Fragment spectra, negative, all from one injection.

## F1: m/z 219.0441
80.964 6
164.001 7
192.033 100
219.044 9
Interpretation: Ranked ion formulas (unconfirmed): C7H11N2O4S-, score 0.65; C10H8ClN4-, score 0.34. Top candidate: [M-H]- of C7H12N2O4S. If C7H11N2O4S-: fragment formulas: 192.033 C6H10NO4S-, 164.001 C4H6NO4S-, 80.964 HO3S-. Elutes at 3.7 min. Energy setting: 30.

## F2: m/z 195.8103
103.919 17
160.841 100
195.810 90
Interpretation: Reads as inorganic or metal-containing ion. Elutes at 3.7 min. Energy setting: 30.

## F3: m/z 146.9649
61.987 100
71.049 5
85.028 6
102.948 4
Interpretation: Reads as inorganic or metal-containing ion. A better scan would help confirm this. Elutes at 3.7 min. Energy setting: 30.

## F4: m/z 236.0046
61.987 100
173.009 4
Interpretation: Ranked ion formulas (unconfirmed): C6H6NO9-, score 0.63; C7H10NO4S2-, score 0.36. Elutes at 3.6 min. Energy setting: 30.

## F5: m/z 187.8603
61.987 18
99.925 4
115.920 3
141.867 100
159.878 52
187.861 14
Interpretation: Reads as inorganic or metal-containing ion. Elutes at 3.7 min. Energy setting: 30.

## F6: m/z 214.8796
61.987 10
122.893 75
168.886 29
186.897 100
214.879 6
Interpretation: Reads as inorganic or metal-containing ion. Elutes at 3.7 min. Energy setting: 30.

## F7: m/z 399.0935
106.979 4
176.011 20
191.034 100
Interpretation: [M+HCOO]- of C16H18O9; a weak lead is Scopolin, COc1cc2ccc(=O)oc2cc1OC1OC(CO)C(O)C(O)C1O or something close to it. Elutes at 3.8 min. Energy setting: 30.
Candidates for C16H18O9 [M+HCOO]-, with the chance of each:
0.57 Scopolin, COc1cc2ccc(=O)oc2cc1OC1OC(CO)C(O)C(O)C1O
0.13 Magnolioside, COc1cc2oc(=O)ccc2cc1OC1OC(CO)C(O)C(O)C1O
0.30 none of these

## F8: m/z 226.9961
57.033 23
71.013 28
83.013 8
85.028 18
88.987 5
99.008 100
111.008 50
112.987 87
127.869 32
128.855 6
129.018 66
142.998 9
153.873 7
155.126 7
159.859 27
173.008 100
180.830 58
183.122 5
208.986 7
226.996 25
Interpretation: Ion formula probably C6H8ClO7-. Elutes at 3.7 min. Energy setting: 30.
Candidates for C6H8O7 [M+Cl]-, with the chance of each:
0.13 O=C1OC(C(O)CO)C2(O)OC12O
0.12 5-[(1S)-1,2-dihydroxyethyl]-3,3-dihydroxyoxolane-2,4-dione, O=C1OC(C(O)CO)C(=O)C1(O)O
0.75 none of these

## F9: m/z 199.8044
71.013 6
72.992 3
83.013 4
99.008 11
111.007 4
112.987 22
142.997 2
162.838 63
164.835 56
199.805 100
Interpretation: Reads as inorganic or metal-containing ion. Elutes at 3.7 min. Energy setting: 30.

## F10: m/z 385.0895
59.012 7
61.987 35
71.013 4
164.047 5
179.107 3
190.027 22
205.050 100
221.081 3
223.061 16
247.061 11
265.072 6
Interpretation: By mass alone: 59.012 C2H3O2-. The spectrum may be mixed. Elutes at 3.7 min. Energy setting: 30.

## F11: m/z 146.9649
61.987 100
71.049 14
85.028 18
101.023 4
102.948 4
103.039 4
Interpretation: Reads as inorganic or metal-containing ion. A better scan would help confirm this. Elutes at 3.7 min. Energy setting: 30.

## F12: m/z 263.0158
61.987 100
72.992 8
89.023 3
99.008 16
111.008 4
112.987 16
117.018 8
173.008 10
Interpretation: Peaks explained: 112.987 C4HO4-, 99.008 C4H3O3-. Ion formula probably C7H7N2O9-. Elutes at 3.7 min. Energy setting: 30.

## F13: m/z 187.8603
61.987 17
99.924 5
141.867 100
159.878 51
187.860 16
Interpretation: Reads as inorganic or metal-containing ion. Elutes at 3.7 min. Energy setting: 30.

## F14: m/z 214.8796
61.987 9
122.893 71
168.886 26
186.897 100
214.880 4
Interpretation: Reads as inorganic or metal-containing ion. Elutes at 3.8 min. Energy setting: 30.

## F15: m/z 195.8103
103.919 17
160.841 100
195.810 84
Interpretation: Reads as inorganic or metal-containing ion. Elutes at 3.7 min. Energy setting: 30.

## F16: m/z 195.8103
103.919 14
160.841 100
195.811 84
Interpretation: Reads as inorganic or metal-containing ion. Elutes at 3.8 min. Energy setting: 30.

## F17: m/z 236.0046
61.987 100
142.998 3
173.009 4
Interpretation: Ranked ion formulas (unconfirmed): C6H6NO9-, score 0.66; C7H10NO4S2-, score 0.34. Elutes at 3.7 min. Energy setting: 30.

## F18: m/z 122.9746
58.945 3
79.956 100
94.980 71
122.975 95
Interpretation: Likely formula C2H4O4S ([M-H]-, ion C2H3O4S-). Elutes at 3.7 min. Energy setting: 30.

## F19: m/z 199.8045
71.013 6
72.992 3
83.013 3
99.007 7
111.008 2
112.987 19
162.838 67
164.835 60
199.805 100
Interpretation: Reads as inorganic or metal-containing ion. Elutes at 3.8 min. Energy setting: 30.

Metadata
Species: Arabidopsis thaliana
Acquired on: Thermo Q Exactive HF hybrid Orbitrap
This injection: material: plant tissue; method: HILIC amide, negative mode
Project: Arabidopsis Nit1 knockout metabolomics
Accession: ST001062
